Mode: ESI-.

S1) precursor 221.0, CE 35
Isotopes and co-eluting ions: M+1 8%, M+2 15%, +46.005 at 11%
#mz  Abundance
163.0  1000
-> Composition C8H5Cl2O3-; not identified further. The selected precursor is its M+2 isotope peak. Eluted at 13.1 min.

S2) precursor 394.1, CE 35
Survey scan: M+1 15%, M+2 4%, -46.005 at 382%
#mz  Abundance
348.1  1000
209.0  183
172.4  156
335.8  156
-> Ion formula probably C17H20N3O6S-. Another ion of the same compound would help confirm this. Eluted at 13.1 min.

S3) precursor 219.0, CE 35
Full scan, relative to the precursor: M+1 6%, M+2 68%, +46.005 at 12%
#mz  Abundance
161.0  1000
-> Ion formula probably C8H5Cl2O3-. Eluted at 13.1 min.

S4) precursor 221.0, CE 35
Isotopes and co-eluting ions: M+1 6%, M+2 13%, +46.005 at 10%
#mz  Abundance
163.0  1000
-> Ion formula probably C8H5Cl2O3-. The selected precursor is its M+2 isotope peak. Eluted at 13.1 min.

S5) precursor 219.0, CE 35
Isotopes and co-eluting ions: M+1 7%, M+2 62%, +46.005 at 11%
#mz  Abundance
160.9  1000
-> Ion formula probably C8H5Cl2O3-. Eluted at 13.0 min.

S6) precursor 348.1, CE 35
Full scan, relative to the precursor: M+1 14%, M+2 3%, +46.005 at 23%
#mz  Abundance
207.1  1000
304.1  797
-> Ion formula probably C16H18N3O4S-. This scan alone may not settle the call. Eluted at 13.1 min.

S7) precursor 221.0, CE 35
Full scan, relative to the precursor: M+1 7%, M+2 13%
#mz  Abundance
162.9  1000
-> Ion formula probably C8H5Cl2O3-. The selected precursor is its M+2 isotope peak. Eluted at 13.1 min.

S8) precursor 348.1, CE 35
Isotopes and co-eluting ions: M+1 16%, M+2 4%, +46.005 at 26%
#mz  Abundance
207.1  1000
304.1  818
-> Ion formula probably C16H18N3O4S-. This scan alone may not settle the call. Eluted at 13.1 min.

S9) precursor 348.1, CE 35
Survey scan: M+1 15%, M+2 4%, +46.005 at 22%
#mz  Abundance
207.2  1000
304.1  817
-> Ion formula probably C16H18N3O4S-. This scan alone may not settle the call. Eluted at 13.0 min.

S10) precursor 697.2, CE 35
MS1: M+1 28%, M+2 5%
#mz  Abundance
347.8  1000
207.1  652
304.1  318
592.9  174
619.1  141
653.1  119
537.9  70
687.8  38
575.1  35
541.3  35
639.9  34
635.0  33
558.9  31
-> Ion formula probably C32H37N6O8S2-. Another ion of the same compound would help confirm this. Eluted at 13.1 min.

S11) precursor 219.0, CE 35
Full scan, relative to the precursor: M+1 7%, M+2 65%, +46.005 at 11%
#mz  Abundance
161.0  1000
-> Ion formula probably C8H5Cl2O3-. Eluted at 13.1 min.

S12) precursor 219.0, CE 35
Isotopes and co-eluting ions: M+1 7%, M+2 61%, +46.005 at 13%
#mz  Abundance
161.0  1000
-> Ion formula probably C8H5Cl2O3-. Eluted at 13.1 min.

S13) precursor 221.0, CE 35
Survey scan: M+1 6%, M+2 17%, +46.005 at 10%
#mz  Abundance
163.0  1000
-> Ion formula probably C8H5Cl2O3-. The selected precursor is its M+2 isotope peak. Eluted at 13.0 min.

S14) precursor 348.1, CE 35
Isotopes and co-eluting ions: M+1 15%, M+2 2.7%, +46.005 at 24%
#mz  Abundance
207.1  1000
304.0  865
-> Likely Ampicillin, CC1(C)SC2C(NC(=O)C(N)c3ccccc3)C(=O)N2C1C(=O)O or a close isomer (C16H19N3O4S, [M-H]-). This scan alone may not settle the call. Eluted at 13.1 min.
Possible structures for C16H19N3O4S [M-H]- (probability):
Ampicillin, CC1(C)SC2C(NC(=O)C(N)c3ccccc3)C(=O)N2C1C(=O)O: 0.16
Penicillin T, CC1(C)SC2C(NC(=O)Cc3ccc(N)cc3)C(=O)N2C1C(=O)O: 0.03
something else: 0.81

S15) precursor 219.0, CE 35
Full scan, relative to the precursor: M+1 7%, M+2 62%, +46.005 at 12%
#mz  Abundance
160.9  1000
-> Ion formula probably C8H5Cl2O3-. Eluted at 13.1 min.

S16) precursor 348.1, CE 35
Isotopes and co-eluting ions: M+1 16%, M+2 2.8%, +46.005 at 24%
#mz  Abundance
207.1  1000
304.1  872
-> Tentatively Ampicillin, CC1(C)SC2C(NC(=O)C(N)c3ccccc3)C(=O)N2C1C(=O)O or a related isomer (C16H19N3O4S, [M-H]-). This scan alone may not settle the call. Eluted at 13.1 min.
Possible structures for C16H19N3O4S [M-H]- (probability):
Ampicillin, CC1(C)SC2C(NC(=O)C(N)c3ccccc3)C(=O)N2C1C(=O)O: 0.56
CC1(C)SC2CN(NC(=O)Cc3ccccc3)C(=O)N2C1C(=O)O: 0.06
Penicillin T, CC1(C)SC2C(NC(=O)Cc3ccc(N)cc3)C(=O)N2C1C(=O)O: 0.06
cephradine, CC1=C(C(=O)O)N2C(=O)C(NC(=O)C(N)C3=CCC=CC3)C2SC1: 0.04
something else: 0.28

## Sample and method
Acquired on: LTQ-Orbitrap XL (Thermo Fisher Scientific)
Run details: a blank or control run
Project: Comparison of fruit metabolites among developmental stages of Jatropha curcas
